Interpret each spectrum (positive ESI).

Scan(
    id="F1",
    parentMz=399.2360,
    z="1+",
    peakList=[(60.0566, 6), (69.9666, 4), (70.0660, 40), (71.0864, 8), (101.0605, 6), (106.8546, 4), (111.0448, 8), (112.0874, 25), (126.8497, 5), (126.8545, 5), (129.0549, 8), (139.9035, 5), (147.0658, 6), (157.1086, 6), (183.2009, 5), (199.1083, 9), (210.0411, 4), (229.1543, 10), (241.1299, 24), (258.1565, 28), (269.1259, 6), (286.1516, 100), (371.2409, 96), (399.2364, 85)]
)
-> Tentative composition C17H31N6O5+. Estimated probability 0.54. tR 3.5 min.
Assigned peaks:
  70.0660 = C4H8N+
  71.0864 = C5H11+
  101.0605 = C5H9O2+
  111.0448 = C6H7O2+
  112.0874 = C5H10N3+
  129.0549 = C6H9O3+
  147.0658 = C6H11O4+
  157.1086 = C6H13N4O+
  199.1083 = C9H15N2O3+
  241.1299 = C10H17N4O3+
  258.1565 = C10H20N5O3+
  269.1259 = C11H17N4O4+
  286.1516 = C11H20N5O4+
  371.2409 = C16H31N6O4+ (CO lost)
  399.2364 = C17H31N6O5+ (precursor)

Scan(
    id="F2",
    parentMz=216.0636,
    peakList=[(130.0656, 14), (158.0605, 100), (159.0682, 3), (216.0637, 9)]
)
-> Tentative composition C10H11NNaO3+. This ion alone may not settle the call. Estimated probability 0.79. tR 4.1 min.
Assigned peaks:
  130.0656 = C9H8N+ (CH3NaO3 lost)
  158.0605 = C10H8NO+ (H3NaO2 lost)
  216.0637 = C10H11NNaO3+ (precursor)

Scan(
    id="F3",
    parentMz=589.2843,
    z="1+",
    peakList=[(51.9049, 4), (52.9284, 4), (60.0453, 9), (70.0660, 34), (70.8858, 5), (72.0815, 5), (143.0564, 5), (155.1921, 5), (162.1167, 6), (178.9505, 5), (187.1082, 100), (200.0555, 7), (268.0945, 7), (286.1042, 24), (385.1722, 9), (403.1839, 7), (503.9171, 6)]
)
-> Tentative composition C24H41N6O11+. This spectrum alone may not be enough to confirm it. Estimated probability 0.76. tR 4.3 min.
Assigned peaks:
  60.0453 = C2H6NO+
  70.0660 = C4H8N+
  72.0815 = C4H10N+
  143.0564 = C4H7N4O2+
  187.1082 = C8H15N2O3+
  200.0555 = C8H10NO5+
  268.0945 = C11H14N3O5+
  286.1042 = C11H16N3O6+
  403.1839 = C16H27N4O8+

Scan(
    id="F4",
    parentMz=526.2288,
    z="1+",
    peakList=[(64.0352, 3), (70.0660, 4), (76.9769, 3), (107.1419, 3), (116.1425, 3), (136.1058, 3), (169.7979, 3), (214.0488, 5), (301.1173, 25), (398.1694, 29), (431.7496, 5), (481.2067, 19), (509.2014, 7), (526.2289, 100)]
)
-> Tentative composition C24H33N5NaO7+. Estimated probability 0.87. tR 3.8 min.
Assigned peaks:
  70.0660 = C4H8N+
  214.0488 = C10H9NNaO3+
  301.1173 = C14H18N2NaO4+
  481.2067 = C23H30N4NaO6+ (CH3NO lost)
  509.2014 = C24H30N4NaO7+ (NH3 lost)
  526.2289 = C24H33N5NaO7+ (precursor)

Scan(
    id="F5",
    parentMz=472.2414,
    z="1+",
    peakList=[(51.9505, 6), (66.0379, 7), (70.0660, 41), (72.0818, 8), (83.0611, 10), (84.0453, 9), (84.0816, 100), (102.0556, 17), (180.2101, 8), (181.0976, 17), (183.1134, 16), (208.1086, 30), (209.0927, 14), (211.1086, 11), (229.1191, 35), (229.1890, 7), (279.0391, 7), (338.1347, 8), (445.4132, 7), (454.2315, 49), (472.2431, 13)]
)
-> Tentative composition C20H34N5O8+. Estimated probability 0.70. tR 4.0 min.
Assigned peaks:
  70.0660 = C4H8N+
  72.0818 = C4H10N+
  83.0611 = C4H7N2+
  84.0453 = C4H6NO+
  84.0816 = C5H10N+
  102.0556 = C4H8NO2+
  181.0976 = C9H13N2O2+
  183.1134 = C9H15N2O2+
  208.1086 = C10H14N3O2+
  209.0927 = C10H13N2O3+
  211.1086 = C10H15N2O3+
  229.1191 = C10H17N2O4+
  454.2315 = C20H32N5O7+ (H2O lost)
  472.2431 = C20H34N5O8+ (precursor)

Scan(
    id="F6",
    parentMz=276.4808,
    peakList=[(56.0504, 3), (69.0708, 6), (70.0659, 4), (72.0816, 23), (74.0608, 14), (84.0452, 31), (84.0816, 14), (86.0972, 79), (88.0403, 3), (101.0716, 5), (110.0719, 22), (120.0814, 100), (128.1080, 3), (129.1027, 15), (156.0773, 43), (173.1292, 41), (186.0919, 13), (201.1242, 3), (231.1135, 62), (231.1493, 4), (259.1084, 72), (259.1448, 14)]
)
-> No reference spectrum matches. No confident formula. By mass alone: 74.0608 C3H8NO+. tR 4.0 min.

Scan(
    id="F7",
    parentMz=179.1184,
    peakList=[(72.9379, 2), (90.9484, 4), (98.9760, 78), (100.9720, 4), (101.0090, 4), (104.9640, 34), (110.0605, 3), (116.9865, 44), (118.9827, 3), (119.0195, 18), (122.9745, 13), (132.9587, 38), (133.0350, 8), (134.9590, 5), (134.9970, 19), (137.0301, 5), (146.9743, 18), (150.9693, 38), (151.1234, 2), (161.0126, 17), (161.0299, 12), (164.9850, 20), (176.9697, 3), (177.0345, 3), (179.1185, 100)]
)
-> Tentative composition C10H15N2O+. Much of the strong signal is not assigned to this ion. tR 4.0 min.

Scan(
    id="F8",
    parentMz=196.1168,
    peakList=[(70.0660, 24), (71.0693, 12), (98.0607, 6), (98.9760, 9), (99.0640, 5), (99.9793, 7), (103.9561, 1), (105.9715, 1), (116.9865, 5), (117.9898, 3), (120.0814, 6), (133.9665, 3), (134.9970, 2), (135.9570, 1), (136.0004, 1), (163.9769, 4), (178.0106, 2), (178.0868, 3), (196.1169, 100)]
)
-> Tentative composition C10H15N2O2+. What was isolated is the M+1 isotope of that ion. tR 4.2 min.

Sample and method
Organism: Erwinia endophytica
Acquired on: Q Exactive
Preparation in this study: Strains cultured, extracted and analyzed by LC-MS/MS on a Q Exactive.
Strain: BSTT30
Title: Tiny Earth JGI strains Batch 1
Repository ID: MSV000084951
